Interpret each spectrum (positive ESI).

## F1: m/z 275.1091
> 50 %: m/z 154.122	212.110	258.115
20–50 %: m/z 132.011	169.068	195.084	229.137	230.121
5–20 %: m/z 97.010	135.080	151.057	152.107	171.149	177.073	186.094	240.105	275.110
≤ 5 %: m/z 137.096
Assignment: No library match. No formula scored well. Small ions: 135.080 C9H11O+. Retention 168 s.

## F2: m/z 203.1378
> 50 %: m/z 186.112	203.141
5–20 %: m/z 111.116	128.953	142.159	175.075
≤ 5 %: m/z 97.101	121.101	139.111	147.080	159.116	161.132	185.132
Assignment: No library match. Formula candidates: C9H19N2O3+ (50% of fragment height). Assuming C9H19N2O3+: main product ions: 186.112 C9H16NO3+, 111.116 C8H15+. Precursor loses NH3 to 186.112. Retention 310 s.

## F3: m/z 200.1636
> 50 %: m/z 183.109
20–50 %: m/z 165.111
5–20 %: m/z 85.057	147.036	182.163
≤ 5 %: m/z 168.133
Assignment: Best ion formula, uncertain: C11H22NO2+. Much of the strong signal is not assigned to this ion. Retention 326 s.

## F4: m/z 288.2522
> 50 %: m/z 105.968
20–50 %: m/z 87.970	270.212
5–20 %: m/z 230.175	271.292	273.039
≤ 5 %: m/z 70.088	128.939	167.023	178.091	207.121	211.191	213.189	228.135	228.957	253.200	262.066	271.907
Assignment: Best ion formula, uncertain: C16H34NO3+. Much of the strong signal is not assigned to this ion. Retention 44 s.

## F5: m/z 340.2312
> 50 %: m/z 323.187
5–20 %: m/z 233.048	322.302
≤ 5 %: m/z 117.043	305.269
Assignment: Composition C15H34NO7+; not identified further. This scan alone may not settle the call. Much of the strong signal is not assigned to this ion. Retention 337 s.

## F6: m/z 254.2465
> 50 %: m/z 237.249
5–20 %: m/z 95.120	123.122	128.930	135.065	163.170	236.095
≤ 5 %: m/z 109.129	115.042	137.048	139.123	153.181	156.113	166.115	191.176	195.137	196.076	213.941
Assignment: Composition C16H32NO+; not identified further. This scan alone may not settle the call. Much of the strong signal is not assigned to this ion. Retention 96 s.

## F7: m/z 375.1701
> 50 %: m/z 263.046 [C13H12O4P+]	319.109 [C17H20O4P+ (loss of C4H8)]
20–50 %: m/z 375.172 [C21H28O4P+ precursor]
Assignment: Best ion formula, uncertain: C21H28O4P+. Confidence 0.58. Retention 173 s.

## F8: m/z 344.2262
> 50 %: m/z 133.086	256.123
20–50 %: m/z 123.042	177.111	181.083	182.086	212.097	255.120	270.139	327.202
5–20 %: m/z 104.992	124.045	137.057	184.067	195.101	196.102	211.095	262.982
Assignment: [M+NH4]+ of C14H30O8; best candidate, uncertain: heptaethylene glycol, OCCOCCOCCOCCOCCOCCOCCO. Retention 197 s.

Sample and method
Organism: Homo sapiens
Acquired on: LTQ Orbitrap Velos
Study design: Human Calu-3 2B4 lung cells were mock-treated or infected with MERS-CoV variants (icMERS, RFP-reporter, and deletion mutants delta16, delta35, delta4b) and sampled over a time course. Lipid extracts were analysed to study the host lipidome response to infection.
Sample: treatment: MERS-CoV expressing RFP infection; method: lipidomics, positive mode; material: Calu-3 2B4 cells; time: 7 hours
Title: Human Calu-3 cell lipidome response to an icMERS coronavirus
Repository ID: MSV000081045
